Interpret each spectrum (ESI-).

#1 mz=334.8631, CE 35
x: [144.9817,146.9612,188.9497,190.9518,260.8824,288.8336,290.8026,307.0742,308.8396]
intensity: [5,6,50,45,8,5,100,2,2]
Reads as inorganic or metal-containing ion. Confidence 0.65. tR 6322 s.

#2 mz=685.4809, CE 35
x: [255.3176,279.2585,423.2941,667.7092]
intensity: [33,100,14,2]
Ion formula probably C38H70O8P-. A better scan would help confirm this. Some main peaks are unassigned, so the spectrum may be mixed. tR 6299 s.

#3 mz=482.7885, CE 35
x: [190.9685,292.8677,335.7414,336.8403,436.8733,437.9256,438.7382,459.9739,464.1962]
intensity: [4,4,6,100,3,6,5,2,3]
Reads as inorganic or metal-containing ion. Confidence 0.65. tR 6322 s.

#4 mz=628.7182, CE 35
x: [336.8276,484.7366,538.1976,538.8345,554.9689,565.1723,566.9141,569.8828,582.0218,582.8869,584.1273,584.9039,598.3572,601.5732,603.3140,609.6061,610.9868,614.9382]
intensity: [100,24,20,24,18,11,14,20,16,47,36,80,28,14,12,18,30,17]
Reads as inorganic or metal-containing ion. Confidence 0.65. tR 6317 s.

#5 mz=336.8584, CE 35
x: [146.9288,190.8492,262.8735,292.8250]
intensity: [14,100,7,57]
Reads as inorganic or metal-containing ion. Confidence 0.65. tR 6314 s.

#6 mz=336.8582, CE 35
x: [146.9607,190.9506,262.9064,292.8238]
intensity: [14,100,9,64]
Reads as inorganic or metal-containing ion. A better scan would help confirm this. Confidence 0.78. tR 6326 s.

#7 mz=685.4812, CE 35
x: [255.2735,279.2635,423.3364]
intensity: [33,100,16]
Ion formula probably C38H70O8P-. A better scan would help confirm this. Some main peaks are unassigned, so the spectrum may be mixed. tR 6284 s.

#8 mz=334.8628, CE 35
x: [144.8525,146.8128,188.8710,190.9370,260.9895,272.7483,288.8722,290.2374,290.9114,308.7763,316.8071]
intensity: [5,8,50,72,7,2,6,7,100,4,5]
Reads as inorganic or metal-containing ion. Confidence 0.65. tR 6320 s.

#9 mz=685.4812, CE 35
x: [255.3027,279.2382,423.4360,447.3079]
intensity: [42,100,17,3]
Ion formula probably C38H70O8P-. A better scan would help confirm this. Some main peaks are unassigned, so the spectrum may be mixed. tR 6294 s.

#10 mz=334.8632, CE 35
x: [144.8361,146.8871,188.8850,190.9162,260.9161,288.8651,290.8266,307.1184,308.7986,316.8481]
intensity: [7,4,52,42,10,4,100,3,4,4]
Reads as inorganic or metal-containing ion. Confidence 0.65. tR 6324 s.

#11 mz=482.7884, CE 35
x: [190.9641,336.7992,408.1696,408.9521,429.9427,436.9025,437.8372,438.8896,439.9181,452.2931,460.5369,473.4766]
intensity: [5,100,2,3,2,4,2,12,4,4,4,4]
Reads as inorganic or metal-containing ion. Confidence 0.65. The spectrum may be mixed. tR 6324 s.

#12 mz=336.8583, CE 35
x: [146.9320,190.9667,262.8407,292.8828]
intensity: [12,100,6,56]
Reads as inorganic or metal-containing ion. Confidence 0.65. tR 6323 s.

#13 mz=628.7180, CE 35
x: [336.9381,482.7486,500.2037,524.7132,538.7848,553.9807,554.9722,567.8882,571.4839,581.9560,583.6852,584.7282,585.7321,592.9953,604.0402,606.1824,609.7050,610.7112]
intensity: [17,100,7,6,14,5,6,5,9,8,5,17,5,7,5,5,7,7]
Reads as inorganic or metal-containing ion. Confidence 0.65. tR 6322 s.

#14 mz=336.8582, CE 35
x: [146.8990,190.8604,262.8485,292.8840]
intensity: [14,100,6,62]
Reads as inorganic or metal-containing ion. Confidence 0.65. tR 6319 s.

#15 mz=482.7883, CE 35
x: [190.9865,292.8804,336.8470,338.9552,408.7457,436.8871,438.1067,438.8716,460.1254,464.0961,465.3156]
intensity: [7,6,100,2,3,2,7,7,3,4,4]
Reads as inorganic or metal-containing ion. Confidence 0.65. tR 6327 s.

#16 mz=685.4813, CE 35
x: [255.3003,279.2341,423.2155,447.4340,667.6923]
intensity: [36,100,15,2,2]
annotation: [null,"C18H31O2-","C19H36O8P-",null,null]
Tentatively CCCCCC=CCC=CCCCCCCCC(=O)OC(COC(=O)CCCCCCCCCCCCCCC)COP(=O)(O)OC or a related isomer (C38H71O8P, [M-H]-). Confidence 0.69. tR 6289 s.

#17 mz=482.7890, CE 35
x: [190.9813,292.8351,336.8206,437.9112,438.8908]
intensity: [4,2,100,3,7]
Reads as inorganic or metal-containing ion. Confidence 0.65. tR 6315 s.

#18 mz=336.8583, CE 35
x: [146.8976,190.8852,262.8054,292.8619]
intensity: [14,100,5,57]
Reads as inorganic or metal-containing ion. Confidence 0.65. tR 6321 s.

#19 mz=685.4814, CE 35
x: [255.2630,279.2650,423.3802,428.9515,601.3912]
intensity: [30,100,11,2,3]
Ion formula probably C38H70O8P-. A better scan would help confirm this. Some main peaks are unassigned, so the spectrum may be mixed. tR 6286 s.

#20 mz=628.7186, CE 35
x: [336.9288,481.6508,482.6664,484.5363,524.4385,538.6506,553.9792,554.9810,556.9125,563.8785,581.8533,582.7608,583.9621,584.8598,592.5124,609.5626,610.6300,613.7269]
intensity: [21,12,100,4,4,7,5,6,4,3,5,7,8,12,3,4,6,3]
Reads as inorganic or metal-containing ion. Confidence 0.65. tR 6315 s.

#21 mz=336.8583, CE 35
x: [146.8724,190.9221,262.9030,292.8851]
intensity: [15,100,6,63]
Reads as inorganic or metal-containing ion. A better scan would help confirm this. Confidence 0.78. tR 6310 s.

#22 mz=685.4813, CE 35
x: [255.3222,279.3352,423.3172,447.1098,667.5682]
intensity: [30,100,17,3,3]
Ion formula probably C38H70O8P-. A better scan would help confirm this. Some main peaks are unassigned, so the spectrum may be mixed. tR 6297 s.

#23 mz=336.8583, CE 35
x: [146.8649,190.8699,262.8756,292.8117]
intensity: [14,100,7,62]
Reads as inorganic or metal-containing ion. A better scan would help confirm this. Confidence 0.78. tR 6312 s.

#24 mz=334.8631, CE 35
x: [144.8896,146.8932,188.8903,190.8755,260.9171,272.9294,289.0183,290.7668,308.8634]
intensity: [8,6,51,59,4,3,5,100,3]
Reads as inorganic or metal-containing ion. Confidence 0.65. tR 6318 s.

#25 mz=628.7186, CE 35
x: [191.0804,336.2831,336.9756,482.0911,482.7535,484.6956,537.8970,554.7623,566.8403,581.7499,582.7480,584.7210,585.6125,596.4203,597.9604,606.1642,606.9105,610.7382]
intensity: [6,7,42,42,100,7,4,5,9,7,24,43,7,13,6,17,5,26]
Reads as inorganic or metal-containing ion. Confidence 0.65. tR 6320 s.

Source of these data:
Listed for the study as a whole: Petroselinum crispum, blank sample
MS platform: LTQ-FT (Thermo Fisher Scientific)
Run details: tissue: root; treatment: cultivation shelf grown; organism: Petroselinum crispum; cultivar: Paramount
Project: LC-MS analysis of parsley
